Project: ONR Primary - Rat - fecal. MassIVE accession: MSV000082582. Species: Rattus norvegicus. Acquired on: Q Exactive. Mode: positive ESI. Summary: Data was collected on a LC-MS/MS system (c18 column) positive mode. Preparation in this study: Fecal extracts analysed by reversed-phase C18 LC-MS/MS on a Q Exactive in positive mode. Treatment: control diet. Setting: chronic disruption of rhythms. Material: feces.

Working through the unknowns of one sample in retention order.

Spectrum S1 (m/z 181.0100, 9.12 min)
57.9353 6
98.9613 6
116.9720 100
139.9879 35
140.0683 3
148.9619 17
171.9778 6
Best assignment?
Reads as inorganic or metal-containing ion.

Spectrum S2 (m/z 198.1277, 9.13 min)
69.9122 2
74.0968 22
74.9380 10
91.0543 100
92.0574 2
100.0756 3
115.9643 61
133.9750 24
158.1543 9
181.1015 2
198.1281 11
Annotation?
Ion formula C14H16N+; adduct and structure open.

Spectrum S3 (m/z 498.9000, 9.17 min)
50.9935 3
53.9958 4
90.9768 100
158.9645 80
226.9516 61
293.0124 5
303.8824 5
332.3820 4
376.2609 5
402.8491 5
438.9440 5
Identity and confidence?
Reads as salt cluster ion (C7H3O10F6Na6+).

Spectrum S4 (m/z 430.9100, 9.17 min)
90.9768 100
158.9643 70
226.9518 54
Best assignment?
Reads as inorganic or metal-containing ion.

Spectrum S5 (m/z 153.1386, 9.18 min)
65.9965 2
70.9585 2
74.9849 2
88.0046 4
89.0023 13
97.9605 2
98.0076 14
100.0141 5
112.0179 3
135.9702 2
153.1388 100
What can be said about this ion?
Ion formula C9H17N2+; adduct and structure open. Another ion of the same compound would help confirm this.

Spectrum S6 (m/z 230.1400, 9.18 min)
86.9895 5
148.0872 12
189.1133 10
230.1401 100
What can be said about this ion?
Ion formula probably C12H16N5+.

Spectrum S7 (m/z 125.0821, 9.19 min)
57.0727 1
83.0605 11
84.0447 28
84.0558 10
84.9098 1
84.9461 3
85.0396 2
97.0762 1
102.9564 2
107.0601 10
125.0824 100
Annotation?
Main product ions: 84.0558 C3H6N3+, 83.0605 C4H7N2+. Ion formula probably C5H9N4+.

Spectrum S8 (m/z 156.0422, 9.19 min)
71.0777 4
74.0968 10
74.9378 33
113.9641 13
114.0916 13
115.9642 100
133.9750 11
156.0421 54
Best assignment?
Reads as inorganic or metal-containing ion.
